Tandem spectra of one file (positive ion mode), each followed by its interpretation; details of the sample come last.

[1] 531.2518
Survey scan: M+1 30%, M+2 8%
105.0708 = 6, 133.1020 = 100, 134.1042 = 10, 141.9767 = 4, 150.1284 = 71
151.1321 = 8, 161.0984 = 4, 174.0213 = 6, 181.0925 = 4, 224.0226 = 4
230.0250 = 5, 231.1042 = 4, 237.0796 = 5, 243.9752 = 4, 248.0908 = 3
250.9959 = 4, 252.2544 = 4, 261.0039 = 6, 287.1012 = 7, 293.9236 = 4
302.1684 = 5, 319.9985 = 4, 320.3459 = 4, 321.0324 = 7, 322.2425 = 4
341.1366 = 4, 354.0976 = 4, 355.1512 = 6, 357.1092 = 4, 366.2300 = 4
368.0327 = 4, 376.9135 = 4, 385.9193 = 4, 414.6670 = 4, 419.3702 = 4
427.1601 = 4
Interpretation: Low-mass fragments fit 150.1284 C10H16N+, 133.1020 C10H13+, 105.0708 C8H9+. Tentative formulas, best first: C28H39N2O6S+, score 0.10. Retention 2.4 min. Energy setting: 15.

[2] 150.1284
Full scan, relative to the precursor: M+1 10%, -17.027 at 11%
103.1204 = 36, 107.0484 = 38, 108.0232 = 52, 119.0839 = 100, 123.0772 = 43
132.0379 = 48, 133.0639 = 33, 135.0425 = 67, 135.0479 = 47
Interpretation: Tentative composition C10H16N+. Some main peaks are unassigned, so the spectrum may be mixed. Retention 2.4 min. Energy setting: 15.

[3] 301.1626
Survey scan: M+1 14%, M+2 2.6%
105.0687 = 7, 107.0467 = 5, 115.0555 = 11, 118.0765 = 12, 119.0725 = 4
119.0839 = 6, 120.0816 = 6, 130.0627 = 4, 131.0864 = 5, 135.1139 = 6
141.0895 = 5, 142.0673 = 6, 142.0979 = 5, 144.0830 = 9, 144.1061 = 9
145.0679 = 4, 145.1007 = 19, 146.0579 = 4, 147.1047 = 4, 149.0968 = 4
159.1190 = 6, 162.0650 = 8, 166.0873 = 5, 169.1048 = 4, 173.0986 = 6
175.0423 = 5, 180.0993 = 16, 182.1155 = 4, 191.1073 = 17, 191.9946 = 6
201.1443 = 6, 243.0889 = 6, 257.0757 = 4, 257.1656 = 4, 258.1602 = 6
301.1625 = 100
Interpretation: Low-mass fragments fit 131.0864 C10H11+, 120.0816 C8H10N+, 115.0555 C9H7+. Commonly read as 120.0816 (phenylalanine immonium), though other structures fit. Retention 3.7 min. Energy setting: 15.

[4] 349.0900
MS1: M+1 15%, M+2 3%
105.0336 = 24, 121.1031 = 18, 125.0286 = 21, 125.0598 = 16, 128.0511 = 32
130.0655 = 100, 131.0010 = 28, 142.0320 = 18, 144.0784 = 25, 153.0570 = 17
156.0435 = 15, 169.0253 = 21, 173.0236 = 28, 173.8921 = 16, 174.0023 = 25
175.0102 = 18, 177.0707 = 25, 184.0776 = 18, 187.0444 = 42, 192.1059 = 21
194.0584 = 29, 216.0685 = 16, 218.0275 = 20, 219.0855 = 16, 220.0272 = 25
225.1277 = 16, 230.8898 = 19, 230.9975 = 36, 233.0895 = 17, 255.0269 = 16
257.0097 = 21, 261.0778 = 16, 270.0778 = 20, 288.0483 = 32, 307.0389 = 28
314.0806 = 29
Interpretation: Neutral losses: C6H12O6 to 169.0253. Low-mass fragments fit 130.0655 C9H8N+. Commonly read as 130.0655 (indole methylene), though other structures fit. Retention 3.7 min. Energy setting: 15.

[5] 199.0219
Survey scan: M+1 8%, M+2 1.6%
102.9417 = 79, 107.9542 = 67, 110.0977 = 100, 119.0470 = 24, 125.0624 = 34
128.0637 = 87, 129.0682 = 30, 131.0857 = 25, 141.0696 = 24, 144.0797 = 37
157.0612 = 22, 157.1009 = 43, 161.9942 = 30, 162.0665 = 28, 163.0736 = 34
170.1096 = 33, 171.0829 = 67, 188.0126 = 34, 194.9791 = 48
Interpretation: No annotation. Retention 5.4 min. Energy setting: 15.

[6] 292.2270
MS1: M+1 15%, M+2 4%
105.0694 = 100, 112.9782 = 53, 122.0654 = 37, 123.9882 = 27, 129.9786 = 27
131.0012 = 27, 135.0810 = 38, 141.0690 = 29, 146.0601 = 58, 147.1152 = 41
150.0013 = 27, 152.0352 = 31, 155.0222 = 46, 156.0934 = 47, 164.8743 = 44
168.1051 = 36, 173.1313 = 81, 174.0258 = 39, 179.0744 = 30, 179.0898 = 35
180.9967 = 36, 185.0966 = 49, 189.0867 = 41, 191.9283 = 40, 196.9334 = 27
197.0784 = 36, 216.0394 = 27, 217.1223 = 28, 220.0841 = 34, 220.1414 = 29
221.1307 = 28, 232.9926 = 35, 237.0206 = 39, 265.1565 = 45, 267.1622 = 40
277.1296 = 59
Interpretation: Tentative composition C18H30NO2+. Some main peaks are unassigned, so the spectrum may be mixed. Retention 5.7 min. Energy setting: 15.

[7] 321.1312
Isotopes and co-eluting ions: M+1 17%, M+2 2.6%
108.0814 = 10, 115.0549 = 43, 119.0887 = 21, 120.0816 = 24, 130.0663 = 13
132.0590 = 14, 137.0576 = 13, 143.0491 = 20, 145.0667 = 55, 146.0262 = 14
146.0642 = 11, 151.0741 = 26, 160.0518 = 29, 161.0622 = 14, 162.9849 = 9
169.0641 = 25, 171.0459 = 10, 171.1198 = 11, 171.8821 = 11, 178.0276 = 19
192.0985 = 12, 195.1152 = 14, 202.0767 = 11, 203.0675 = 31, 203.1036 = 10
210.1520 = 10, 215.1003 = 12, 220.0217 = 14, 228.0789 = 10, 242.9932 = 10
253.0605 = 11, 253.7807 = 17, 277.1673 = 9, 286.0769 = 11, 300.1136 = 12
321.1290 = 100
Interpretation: Low-mass fragments fit 130.0663 C9H8N+, 120.0816 C8H10N+, 115.0549 C9H7+, 108.0814 C7H10N+. Commonly read as 130.0663 (indole methylene), 120.0816 (phenylalanine immonium), though other structures fit. Retention 6.0 min. Energy setting: 15.

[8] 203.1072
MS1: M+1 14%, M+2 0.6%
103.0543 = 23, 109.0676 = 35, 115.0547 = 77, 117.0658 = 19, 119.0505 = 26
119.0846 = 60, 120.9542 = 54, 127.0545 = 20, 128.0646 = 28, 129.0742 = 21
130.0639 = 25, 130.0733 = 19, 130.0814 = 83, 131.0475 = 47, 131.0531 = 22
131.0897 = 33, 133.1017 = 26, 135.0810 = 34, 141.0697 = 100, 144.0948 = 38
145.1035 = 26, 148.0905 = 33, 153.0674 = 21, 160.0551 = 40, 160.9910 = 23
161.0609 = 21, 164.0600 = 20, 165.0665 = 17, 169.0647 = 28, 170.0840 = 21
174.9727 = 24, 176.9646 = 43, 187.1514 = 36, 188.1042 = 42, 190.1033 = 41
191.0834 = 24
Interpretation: Tentative composition C13H15O2+. Some main peaks are unassigned, so the spectrum may be mixed. Retention 6.0 min. Energy setting: 15.

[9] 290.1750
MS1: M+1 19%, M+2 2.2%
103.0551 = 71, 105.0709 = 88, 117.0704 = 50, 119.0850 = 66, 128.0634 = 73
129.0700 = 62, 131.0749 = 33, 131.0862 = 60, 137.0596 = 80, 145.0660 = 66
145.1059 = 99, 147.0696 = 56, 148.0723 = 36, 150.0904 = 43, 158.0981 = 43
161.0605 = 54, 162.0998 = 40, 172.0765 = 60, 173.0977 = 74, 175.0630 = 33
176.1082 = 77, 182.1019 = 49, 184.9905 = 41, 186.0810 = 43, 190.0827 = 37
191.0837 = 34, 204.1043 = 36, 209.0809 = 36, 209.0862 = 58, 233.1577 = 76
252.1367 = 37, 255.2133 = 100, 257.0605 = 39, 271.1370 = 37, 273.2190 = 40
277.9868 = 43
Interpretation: Tentative composition C17H24NO3+. Retention 6.2 min. Energy setting: 15.

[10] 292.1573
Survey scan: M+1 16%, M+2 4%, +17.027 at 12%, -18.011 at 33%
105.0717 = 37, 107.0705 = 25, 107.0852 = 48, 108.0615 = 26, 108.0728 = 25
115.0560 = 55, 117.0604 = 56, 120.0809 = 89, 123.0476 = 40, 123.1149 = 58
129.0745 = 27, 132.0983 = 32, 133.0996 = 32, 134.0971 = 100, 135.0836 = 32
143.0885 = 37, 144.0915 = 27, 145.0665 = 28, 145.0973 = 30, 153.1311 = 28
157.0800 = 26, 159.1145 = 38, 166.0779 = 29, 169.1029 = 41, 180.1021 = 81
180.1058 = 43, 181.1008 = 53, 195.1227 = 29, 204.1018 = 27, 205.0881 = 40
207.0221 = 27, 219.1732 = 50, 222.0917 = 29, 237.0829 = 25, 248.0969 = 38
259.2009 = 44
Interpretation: Low-mass fragments fit 134.0971 C9H12N+, 120.0809 C8H10N+, 107.0705 C4H11O3+. Commonly read as 120.0809 (phenylalanine immonium), though other structures fit. Tentative formulas, best first: C13H26NO4S+, score 0.20. Retention 6.7 min. Energy setting: 15.

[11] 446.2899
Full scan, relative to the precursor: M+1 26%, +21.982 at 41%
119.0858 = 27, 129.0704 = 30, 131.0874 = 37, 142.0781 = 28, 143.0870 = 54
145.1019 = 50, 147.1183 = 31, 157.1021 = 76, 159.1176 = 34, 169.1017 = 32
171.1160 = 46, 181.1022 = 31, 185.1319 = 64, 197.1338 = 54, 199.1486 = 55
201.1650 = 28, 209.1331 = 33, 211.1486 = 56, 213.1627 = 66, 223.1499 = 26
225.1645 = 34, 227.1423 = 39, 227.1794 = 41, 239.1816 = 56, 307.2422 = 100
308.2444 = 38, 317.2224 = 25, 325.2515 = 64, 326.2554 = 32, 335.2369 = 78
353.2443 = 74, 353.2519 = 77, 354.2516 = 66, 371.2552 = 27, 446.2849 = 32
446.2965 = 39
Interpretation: Tentative composition C26H40NO5+. Estimated probability 0.50. Retention 6.7 min. Energy setting: 15.
Assigned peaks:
- 371.2552 C24H35O3+ (C2H5NO2 lost)
- 335.2369 C24H31O+
- 325.2515 C23H33O+
- 307.2422 C23H31+
- 239.1816 C18H23+
- 227.1794 C17H23+
- 227.1423 C16H19O+
- 225.1645 C17H21+
- 223.1499 C17H19+
- 213.1627 C16H21+
- 211.1486 C16H19+
- 209.1331 C16H17+
- 201.1650 C15H21+
- 199.1486 C15H19+
- 197.1338 C15H17+
- 185.1319 C14H17+
- 181.1022 C14H13+
- 171.1160 C13H15+
- 169.1017 C13H13+
- 159.1176 C12H15+
- 157.1021 C12H13+
- 147.1183 C11H15+
- 145.1019 C11H13+
- 143.0870 C11H11+
- 129.0704 C10H9+
- 119.0858 C9H11+

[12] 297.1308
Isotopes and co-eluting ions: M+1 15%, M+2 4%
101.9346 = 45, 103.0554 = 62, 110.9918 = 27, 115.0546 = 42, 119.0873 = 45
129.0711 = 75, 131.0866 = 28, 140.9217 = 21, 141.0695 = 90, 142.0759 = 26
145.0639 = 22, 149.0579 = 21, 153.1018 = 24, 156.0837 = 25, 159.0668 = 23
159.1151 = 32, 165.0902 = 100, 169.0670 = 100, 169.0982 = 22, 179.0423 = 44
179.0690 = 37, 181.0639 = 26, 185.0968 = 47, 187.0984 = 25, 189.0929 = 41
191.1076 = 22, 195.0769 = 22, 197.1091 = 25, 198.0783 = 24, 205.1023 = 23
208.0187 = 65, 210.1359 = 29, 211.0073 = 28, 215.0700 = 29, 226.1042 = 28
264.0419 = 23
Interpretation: Neutral losses: C5H8O4 to 165.0902. Low-mass fragments fit 131.0866 C10H11+, 129.0711 C10H9+, 115.0546 C9H7+, 103.0554 C8H7+. Retention 6.8 min. Energy setting: 15.

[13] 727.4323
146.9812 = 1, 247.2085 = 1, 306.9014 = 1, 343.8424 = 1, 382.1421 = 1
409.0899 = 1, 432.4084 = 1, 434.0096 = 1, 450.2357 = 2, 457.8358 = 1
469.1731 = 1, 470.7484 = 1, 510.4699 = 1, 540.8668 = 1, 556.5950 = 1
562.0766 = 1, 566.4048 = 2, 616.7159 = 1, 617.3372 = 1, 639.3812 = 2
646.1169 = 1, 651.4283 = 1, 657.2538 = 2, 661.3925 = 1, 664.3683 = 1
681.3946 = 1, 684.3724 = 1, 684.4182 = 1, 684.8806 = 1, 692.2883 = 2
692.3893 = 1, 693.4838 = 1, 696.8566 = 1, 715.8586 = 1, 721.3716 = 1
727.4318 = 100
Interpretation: Likely multiply charged ion. Another ion of the same compound would help confirm this. Estimated probability 0.90. The spectrum may be mixed. Retention 8.8 min. Energy setting: 15.

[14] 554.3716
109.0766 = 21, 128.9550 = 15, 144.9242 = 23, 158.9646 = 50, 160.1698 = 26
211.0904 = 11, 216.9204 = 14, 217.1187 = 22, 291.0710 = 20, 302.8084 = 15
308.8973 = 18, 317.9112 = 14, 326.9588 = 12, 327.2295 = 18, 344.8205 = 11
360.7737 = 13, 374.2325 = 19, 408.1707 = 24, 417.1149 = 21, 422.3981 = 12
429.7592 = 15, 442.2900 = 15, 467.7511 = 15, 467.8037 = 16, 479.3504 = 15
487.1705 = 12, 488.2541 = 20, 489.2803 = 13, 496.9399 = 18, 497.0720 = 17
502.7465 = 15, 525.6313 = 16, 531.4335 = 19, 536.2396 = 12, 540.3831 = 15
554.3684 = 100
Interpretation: Low-mass fragments fit 160.1698 C9H22NO+, 109.0766 C6H9N2+. The spectrum may be mixed. Retention 9.4 min. Energy setting: 15.

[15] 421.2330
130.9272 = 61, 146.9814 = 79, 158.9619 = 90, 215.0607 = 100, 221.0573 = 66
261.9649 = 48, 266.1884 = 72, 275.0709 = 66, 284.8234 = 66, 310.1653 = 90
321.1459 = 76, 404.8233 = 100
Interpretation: [M+Na]+ of C18H39O7P; best candidate, uncertain: Tri(butoxyethyl)phosphate, CCCCOCCOP(=O)(OCCOCCCC)OCCOCCCC. The spectrum may be mixed. Retention 10.8 min. Energy setting: 15.

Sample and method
Mass spectrometer: Waters SYNAPT G2-S
